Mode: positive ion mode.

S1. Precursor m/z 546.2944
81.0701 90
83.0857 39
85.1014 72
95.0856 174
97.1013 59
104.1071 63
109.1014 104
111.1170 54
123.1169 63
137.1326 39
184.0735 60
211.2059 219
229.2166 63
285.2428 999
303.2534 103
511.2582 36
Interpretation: Tentatively the lipid SQMG 14:0 (C23H44O11S, [M+NH4]+). Confidence 0.67. RT = 591 s.
Peaks: 303.2534 C17H35O4+; 285.2428 C17H33O3+; 229.2166 C14H29O2+; 211.2059 C14H27O+; 123.1169 C9H15+; 111.1170 C8H15+; 109.1014 C8H13+; 97.1013 C7H13+; 95.0856 C7H11+; 85.1014 C6H13+; 81.0701 C6H9+

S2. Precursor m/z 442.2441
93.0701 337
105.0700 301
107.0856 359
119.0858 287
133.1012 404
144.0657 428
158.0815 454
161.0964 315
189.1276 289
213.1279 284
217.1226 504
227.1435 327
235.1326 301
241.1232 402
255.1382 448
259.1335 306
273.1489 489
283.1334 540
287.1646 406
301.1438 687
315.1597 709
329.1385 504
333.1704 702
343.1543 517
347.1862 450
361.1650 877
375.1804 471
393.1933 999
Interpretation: Composition C22H36NO8+; not identified further. Confidence 0.99. RT = 574 s.
Peaks: 375.1804 C21H27O6+ loss of CH9NO2; 361.1650 C20H25O6+ loss of C2H11NO2; 347.1862 C20H27O5+ loss of C2H9NO3; 343.1543 C20H23O5+ loss of C2H13NO3; 333.1704 C19H25O5+; 329.1385 C19H21O5+; 315.1597 C19H23O4+; 241.1232 C16H17O2+; 235.1326 C14H19O3+; 227.1435 C16H19O+; 217.1226 C14H17O2+; 213.1279 C15H17O+; 189.1276 C13H17O+; 161.0964 C11H13O+; 158.0815 C7H12NO3+; 133.1012 C10H13+; 119.0858 C9H11+; 107.0856 C8H11+; 105.0700 C8H9+; 93.0701 C7H9+

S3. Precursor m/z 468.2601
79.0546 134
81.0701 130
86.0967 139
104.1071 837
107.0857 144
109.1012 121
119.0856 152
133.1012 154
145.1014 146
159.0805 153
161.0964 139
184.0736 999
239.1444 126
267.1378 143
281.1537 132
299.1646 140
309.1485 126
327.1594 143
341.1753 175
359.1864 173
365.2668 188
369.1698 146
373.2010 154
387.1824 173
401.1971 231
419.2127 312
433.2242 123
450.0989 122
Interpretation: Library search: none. No confident formula. Precursor loses H2O + NH3 to 433.2242. Fragments with one fitting formula: 145.1014 C11H13+, 133.1012 C10H13+, 119.0856 C9H11+, 109.1012 C8H13+, 107.0857 C8H11+, 104.1071 C5H14NO+, 86.0967 C5H12N+, 81.0701 C6H9+, 79.0546 C6H7+. RT = 573 s

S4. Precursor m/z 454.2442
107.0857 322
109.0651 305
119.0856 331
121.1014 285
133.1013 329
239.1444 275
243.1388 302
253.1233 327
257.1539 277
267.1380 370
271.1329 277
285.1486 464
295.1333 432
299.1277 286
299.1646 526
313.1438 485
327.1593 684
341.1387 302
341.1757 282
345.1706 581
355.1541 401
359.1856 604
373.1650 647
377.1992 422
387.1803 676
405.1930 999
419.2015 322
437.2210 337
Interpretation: Ion C23H36NO8+, likely [M+NH4]+ of C23H32O8; structure open. Confidence 0.97. RT = 565 s.
Peaks: 387.1803 C22H27O6+ loss of CH9NO2; 373.1650 C21H25O6+ loss of C2H11NO2; 359.1856 C21H27O5+ loss of C2H9NO3; 355.1541 C21H23O5+ loss of C2H13NO3; 345.1706 C20H25O5+; 341.1757 C21H25O4+; 341.1387 C20H21O5+; 327.1593 C20H23O4+; 257.1539 C17H21O2+; 243.1388 C16H19O2+; 133.1013 C10H13+; 121.1014 C9H13+; 119.0856 C9H11+; 109.0651 C7H9O+; 107.0857 C8H11+

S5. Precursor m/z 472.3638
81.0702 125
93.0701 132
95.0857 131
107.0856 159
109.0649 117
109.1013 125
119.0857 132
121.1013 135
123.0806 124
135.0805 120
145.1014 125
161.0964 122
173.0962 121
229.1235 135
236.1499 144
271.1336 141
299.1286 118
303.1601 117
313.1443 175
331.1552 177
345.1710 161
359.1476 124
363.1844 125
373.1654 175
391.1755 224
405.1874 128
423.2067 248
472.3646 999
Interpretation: Tentative composition C26H50NO6+. The call may need more than this one scan. Confidence 0.53. RT = 578 s.
Peaks: 472.3646 C26H50NO6+ (precursor); 236.1499 C10H22NO5+; 229.1235 C15H17O2+; 173.0962 C12H13O+; 161.0964 C11H13O+; 145.1014 C11H13+; 135.0805 C9H11O+; 123.0806 C8H11O+; 121.1013 C9H13+; 119.0857 C9H11+; 109.1013 C8H13+; 109.0649 C7H9O+; 107.0856 C8H11+; 95.0857 C7H11+; 93.0701 C7H9+; 81.0702 C6H9+

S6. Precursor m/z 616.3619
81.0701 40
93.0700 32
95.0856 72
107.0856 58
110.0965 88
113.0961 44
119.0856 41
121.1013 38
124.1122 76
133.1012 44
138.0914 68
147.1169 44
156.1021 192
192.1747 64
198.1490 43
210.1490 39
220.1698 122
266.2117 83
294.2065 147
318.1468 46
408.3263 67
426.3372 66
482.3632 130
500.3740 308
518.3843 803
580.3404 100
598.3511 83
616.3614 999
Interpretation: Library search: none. Candidate ion formulas, none certain: C33H55KNO7+ (100% of fragment height). Precursor loses H2O to 598.3511, 2 H2O to 580.3404, H3PO4 to 518.3843. Fragments with one fitting formula: 156.1021 C8H14NO2+, 147.1169 C11H15+, 138.0914 C8H12NO+, 133.1012 C10H13+, 124.1122 C8H14N+, 119.0856 C9H11+, 113.0961 C7H13O+, 110.0965 C7H12N+, 107.0856 C8H11+, 95.0856 C7H11+, 81.0701 C6H9+. RT = 593 s

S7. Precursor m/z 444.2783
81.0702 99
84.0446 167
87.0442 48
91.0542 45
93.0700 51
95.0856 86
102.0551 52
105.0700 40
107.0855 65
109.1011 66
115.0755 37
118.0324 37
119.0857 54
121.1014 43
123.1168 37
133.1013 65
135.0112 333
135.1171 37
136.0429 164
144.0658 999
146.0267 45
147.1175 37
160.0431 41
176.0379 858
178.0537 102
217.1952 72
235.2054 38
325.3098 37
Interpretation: Tentative composition C23H42NO5S+. A better scan would help confirm this. Confidence 0.74. RT = 640 s.
Peaks: 217.1952 C16H25+; 178.0537 C6H12NO3S+; 176.0379 C6H10NO3S+; 160.0431 C6H10NO2S+; 135.0112 C4H7O3S+; 133.1013 C10H13+; 121.1014 C9H13+; 119.0857 C9H11+; 109.1011 C8H13+; 107.0855 C8H11+; 105.0700 C8H9+; 95.0856 C7H11+; 93.0700 C7H9+; 91.0542 C7H7+; 87.0442 C4H7O2+; 81.0702 C6H9+

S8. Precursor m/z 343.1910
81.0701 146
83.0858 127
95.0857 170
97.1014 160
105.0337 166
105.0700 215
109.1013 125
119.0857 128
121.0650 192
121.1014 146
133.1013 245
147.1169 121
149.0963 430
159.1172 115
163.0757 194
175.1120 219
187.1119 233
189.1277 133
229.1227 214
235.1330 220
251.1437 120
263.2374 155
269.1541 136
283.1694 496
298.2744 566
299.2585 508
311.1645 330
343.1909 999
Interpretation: Tentative composition C21H27O4+. Confidence 0.80. RT = 614 s.
Peaks: 343.1909 C21H27O4+ (precursor); 311.1645 C20H23O3+ loss of CH4O; 283.1694 C19H23O2+ loss of C2H4O2; 269.1541 C18H21O2+ loss of C3H6O2; 251.1437 C18H19O+ loss of C3H8O3; 235.1330 C14H19O3+; 229.1227 C15H17O2+; 189.1277 C13H17O+; 187.1119 C13H15O+; 175.1120 C12H15O+; 163.0757 C10H11O2+; 159.1172 C12H15+; 149.0963 C10H13O+; 147.1169 C11H15+; 133.1013 C10H13+; 121.1014 C9H13+; 121.0650 C8H9O+; 119.0857 C9H11+; 109.1013 C8H13+; 105.0700 C8H9+; 105.0337 C7H5O+; 97.1014 C7H13+; 95.0857 C7H11+; 83.0858 C6H11+; 81.0701 C6H9+

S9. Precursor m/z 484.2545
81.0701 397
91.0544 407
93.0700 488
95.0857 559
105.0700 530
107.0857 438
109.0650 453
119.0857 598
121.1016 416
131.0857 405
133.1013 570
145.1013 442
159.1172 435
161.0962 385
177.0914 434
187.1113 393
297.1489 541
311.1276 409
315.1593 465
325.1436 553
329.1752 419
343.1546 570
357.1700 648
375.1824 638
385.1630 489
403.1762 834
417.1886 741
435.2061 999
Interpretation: Composition C24H38NO9+; not identified further. Confidence 1.00. RT = 562 s.
Peaks: 403.1762 C22H27O7+ loss of C2H11NO2; 357.1700 C21H25O5+; 187.1113 C13H15O+; 177.0914 C11H13O2+; 161.0962 C11H13O+; 159.1172 C12H15+; 145.1013 C11H13+; 133.1013 C10H13+; 131.0857 C10H11+; 121.1016 C9H13+; 119.0857 C9H11+; 109.0650 C7H9O+; 107.0857 C8H11+; 105.0700 C8H9+; 95.0857 C7H11+; 93.0700 C7H9+; 91.0544 C7H7+; 81.0701 C6H9+

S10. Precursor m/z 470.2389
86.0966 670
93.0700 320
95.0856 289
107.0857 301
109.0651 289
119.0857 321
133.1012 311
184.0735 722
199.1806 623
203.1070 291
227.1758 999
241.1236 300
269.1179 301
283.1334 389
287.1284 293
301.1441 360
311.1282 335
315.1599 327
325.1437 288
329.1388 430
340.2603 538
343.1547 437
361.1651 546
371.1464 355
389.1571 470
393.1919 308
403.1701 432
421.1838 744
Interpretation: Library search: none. No confident formula. Fragments with one fitting formula: 133.1012 C10H13+, 119.0857 C9H11+, 109.0651 C7H9O+, 107.0857 C8H11+, 95.0856 C7H11+, 93.0700 C7H9+, 86.0966 C5H12N+. RT = 561 s

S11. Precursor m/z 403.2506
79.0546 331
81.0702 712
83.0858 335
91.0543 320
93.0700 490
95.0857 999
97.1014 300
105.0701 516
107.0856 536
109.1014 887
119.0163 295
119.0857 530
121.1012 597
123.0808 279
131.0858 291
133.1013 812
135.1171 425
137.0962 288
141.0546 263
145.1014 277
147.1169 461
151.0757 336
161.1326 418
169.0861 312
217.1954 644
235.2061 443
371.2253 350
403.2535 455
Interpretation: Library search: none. Candidate ion formulas, none certain: C21H39O5S+ (100% of fragment height). Precursor loses CH4O to 371.2253. Fragments with one fitting formula: 169.0861 C9H13O3+, 161.1326 C12H17+, 151.0757 C9H11O2+, 147.1169 C11H15+, 145.1014 C11H13+, 141.0546 C7H9O3+, 137.0962 C9H13O+, 135.1171 C10H15+, 133.1013 C10H13+, 131.0858 C10H11+, 123.0808 C8H11O+, 121.1012 C9H13+, 119.0857 C9H11+, 109.1014 C8H13+, 107.0856 C8H11+, 105.0701 C8H9+, 97.1014 C7H13+, 95.0857 C7H11+, 93.0700 C7H9+, 91.0543 C7H7+, 83.0858 C6H11+, 81.0702 C6H9+, 79.0546 C6H7+. RT = 622 s

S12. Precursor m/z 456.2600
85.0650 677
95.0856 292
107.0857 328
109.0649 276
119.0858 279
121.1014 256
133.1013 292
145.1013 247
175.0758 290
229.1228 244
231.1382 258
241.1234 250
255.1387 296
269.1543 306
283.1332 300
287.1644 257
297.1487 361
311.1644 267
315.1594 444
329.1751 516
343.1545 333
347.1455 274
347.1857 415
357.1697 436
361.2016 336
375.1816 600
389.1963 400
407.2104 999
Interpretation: Ion C23H38NO8+, likely [M+NH4]+ of C23H34O8; structure open. Confidence 0.96. RT = 585 s.
Peaks: 389.1963 C22H29O6+ loss of CH9NO2; 375.1816 C21H27O6+ loss of C2H11NO2; 361.2016 C21H29O5+ loss of C2H9NO3; 357.1697 C21H25O5+ loss of C2H13NO3; 347.1857 C20H27O5+; 343.1545 C20H23O5+; 329.1751 C20H25O4+; 311.1644 C20H23O3+; 241.1234 C16H17O2+; 231.1382 C15H19O2+; 229.1228 C15H17O2+; 175.0758 C11H11O2+; 145.1013 C11H13+; 133.1013 C10H13+; 121.1014 C9H13+; 119.0858 C9H11+; 109.0649 C7H9O+; 107.0857 C8H11+; 95.0856 C7H11+; 85.0650 C5H9O+

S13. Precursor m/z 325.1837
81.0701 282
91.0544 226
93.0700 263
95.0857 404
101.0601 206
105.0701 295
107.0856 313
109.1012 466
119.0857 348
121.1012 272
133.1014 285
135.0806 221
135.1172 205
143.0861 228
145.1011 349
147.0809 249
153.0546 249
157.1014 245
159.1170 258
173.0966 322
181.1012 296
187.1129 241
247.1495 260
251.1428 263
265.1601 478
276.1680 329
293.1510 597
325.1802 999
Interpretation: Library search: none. No confident formula. Fragments with one fitting formula: 159.1170 C12H15+, 153.0546 C8H9O3+, 145.1011 C11H13+, 135.1172 C10H15+, 135.0806 C9H11O+, 133.1014 C10H13+, 121.1012 C9H13+, 119.0857 C9H11+, 109.1012 C8H13+, 107.0856 C8H11+, 105.0701 C8H9+, 101.0601 C5H9O2+, 95.0857 C7H11+, 93.0700 C7H9+, 91.0544 C7H7+, 81.0701 C6H9+. RT = 628 s

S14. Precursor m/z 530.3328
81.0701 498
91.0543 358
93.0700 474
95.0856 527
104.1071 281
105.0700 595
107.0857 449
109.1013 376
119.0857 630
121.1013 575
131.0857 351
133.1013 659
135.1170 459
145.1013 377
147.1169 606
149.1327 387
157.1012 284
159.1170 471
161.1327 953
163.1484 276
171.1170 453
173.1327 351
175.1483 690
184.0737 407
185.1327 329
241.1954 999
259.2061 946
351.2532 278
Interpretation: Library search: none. Candidate ion formulas, none certain: C27H48NO9+ (100% of fragment height). Under C27H48NO9+: peaks explained: 351.2532 C21H35O4+, 259.2061 C18H27O+, 241.1954 C18H25+, 185.1327 C14H17+, 175.1483 C13H19+, 173.1327 C13H17+, 171.1170 C13H15+, 163.1484 C12H19+, 161.1327 C12H17+, 159.1170 C12H15+, 157.1012 C12H13+, 149.1327 C11H17+, 147.1169 C11H15+, 145.1013 C11H13+, 135.1170 C10H15+, 133.1013 C10H13+, 131.0857 C10H11+, 121.1013 C9H13+, 119.0857 C9H11+, 109.1013 C8H13+, 107.0857 C8H11+, 105.0700 C8H9+, 95.0856 C7H11+, 93.0700 C7H9+, 91.0543 C7H7+, 81.0701 C6H9+. RT = 577 s

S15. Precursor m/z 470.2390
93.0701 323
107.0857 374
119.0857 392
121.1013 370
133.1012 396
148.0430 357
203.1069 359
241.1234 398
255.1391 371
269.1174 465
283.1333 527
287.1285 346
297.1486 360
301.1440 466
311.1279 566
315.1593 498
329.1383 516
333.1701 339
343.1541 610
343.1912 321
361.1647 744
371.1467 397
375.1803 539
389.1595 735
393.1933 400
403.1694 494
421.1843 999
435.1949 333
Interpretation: Ion C23H36NO9+, likely [M+NH4]+ of C23H32O9; structure open. Confidence 0.96. RT = 553 s.
Peaks: 389.1595 C21H25O7+ loss of C2H11NO2; 375.1803 C21H27O6+ loss of C2H9NO3; 361.1647 C20H25O6+; 343.1912 C21H27O4+; 343.1541 C20H23O5+; 333.1701 C19H25O5+; 255.1391 C17H19O2+; 241.1234 C16H17O2+; 203.1069 C13H15O2+; 133.1012 C10H13+; 121.1013 C9H13+; 119.0857 C9H11+; 107.0857 C8H11+; 93.0701 C7H9+

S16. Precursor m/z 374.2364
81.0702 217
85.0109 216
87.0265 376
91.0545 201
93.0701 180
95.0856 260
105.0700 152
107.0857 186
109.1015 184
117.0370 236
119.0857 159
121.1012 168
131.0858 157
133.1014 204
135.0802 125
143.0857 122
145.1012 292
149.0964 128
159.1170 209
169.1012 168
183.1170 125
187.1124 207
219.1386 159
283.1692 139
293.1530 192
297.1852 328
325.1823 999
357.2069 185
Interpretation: Tentative composition C19H36NO4S+. A better scan would help confirm this. Confidence 0.77. RT = 628 s.
Peaks: 187.1124 C13H15O+; 183.1170 C14H15+; 169.1012 C13H13+; 159.1170 C12H15+; 149.0964 C10H13O+; 145.1012 C11H13+; 143.0857 C11H11+; 135.0802 C9H11O+; 133.1014 C10H13+; 131.0858 C10H11+; 121.1012 C9H13+; 119.0857 C9H11+; 117.0370 C5H9OS+; 109.1015 C8H13+; 107.0857 C8H11+; 105.0700 C8H9+; 95.0856 C7H11+; 93.0701 C7H9+; 91.0545 C7H7+; 87.0265 C4H7S+; 85.0109 C4H5S+; 81.0702 C6H9+

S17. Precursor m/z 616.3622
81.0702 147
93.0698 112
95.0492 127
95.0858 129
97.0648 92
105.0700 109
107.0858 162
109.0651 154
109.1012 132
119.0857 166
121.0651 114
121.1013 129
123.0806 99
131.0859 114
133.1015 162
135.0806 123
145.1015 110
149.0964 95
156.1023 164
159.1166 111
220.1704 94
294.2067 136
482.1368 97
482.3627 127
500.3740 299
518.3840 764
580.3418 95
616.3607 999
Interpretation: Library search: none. No confident formula. Precursor loses 2 H2O to 580.3418. Fragments with one fitting formula: 159.1166 C12H15+, 156.1023 C8H14NO2+, 149.0964 C10H13O+, 145.1015 C11H13+, 135.0806 C9H11O+, 133.1015 C10H13+, 131.0859 C10H11+, 123.0806 C8H11O+, 121.1013 C9H13+, 121.0651 C8H9O+, 119.0857 C9H11+, 109.1012 C8H13+, 109.0651 C7H9O+, 107.0858 C8H11+, 105.0700 C8H9+, 97.0648 C6H9O+, 95.0858 C7H11+, 95.0492 C6H7O+, 93.0698 C7H9+, 81.0702 C6H9+. RT = 599 s

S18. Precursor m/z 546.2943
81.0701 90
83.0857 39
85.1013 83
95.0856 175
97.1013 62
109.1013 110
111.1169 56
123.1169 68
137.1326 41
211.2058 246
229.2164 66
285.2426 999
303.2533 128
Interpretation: Tentatively the lipid SQMG 14:0 (C23H44O11S, [M+NH4]+). Confidence 0.67. RT = 597 s.
Peaks: 303.2533 C17H35O4+; 285.2426 C17H33O3+; 229.2164 C14H29O2+; 211.2058 C14H27O+; 137.1326 C10H17+; 123.1169 C9H15+; 111.1169 C8H15+; 109.1013 C8H13+; 97.1013 C7H13+; 95.0856 C7H11+; 85.1013 C6H13+; 81.0701 C6H9+

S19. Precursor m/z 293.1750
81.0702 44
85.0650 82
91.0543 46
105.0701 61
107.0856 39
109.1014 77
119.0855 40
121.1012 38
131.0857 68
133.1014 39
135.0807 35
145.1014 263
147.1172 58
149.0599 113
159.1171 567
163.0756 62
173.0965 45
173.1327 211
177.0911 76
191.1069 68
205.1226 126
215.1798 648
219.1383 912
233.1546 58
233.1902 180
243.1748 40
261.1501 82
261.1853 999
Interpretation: Composition C17H25O4+; not identified further. Confidence 1.00. RT = 625 s.
Peaks: 233.1546 C15H21O2+ loss of C2H4O2; 219.1383 C14H19O2+ loss of C3H6O2; 215.1798 C16H23+ loss of CH2O4; 205.1226 C13H17O2+ loss of C4H8O2; 191.1069 C12H15O2+; 177.0911 C11H13O2+; 173.1327 C13H17+; 173.0965 C12H13O+; 163.0756 C10H11O2+; 159.1171 C12H15+; 149.0599 C9H9O2+; 147.1172 C11H15+; 145.1014 C11H13+; 131.0857 C10H11+; 119.0855 C9H11+; 109.1014 C8H13+; 105.0701 C8H9+; 91.0543 C7H7+; 85.0650 C5H9O+; 81.0702 C6H9+

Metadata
Source given for the study: Ocean Environmental Samples
Instrument: Q Exactive
Study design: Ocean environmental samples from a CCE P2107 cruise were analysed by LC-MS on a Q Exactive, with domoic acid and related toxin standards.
Method: Q Exactive
Setting: ocean, CCE P2107 cruise
Project: 220420 CCEP2107JA EnvMetabOrbi
Keywords: Ocean
MassIVE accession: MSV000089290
